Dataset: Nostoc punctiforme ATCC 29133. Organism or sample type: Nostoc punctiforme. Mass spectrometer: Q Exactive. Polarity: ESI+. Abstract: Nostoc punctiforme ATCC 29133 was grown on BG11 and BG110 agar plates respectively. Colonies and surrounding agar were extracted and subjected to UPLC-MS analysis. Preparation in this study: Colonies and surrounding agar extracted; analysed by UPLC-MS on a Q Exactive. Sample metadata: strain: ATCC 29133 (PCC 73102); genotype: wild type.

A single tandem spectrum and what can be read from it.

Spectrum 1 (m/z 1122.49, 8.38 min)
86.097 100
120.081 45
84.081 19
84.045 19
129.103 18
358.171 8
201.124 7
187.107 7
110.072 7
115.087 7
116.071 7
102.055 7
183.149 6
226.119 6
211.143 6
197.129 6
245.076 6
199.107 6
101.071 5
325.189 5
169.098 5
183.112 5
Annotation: Small ions: 169.098 C8H13N2O2+, 129.103 C6H13N2O+, 116.071 C5H10NO2+, 115.087 C5H11N2O+, 110.072 C5H8N3+, 102.055 C4H8NO2+, 101.071 C4H9N2O+, 86.097 C5H12N+, 84.081 C5H10N+, 84.045 C4H6NO+.
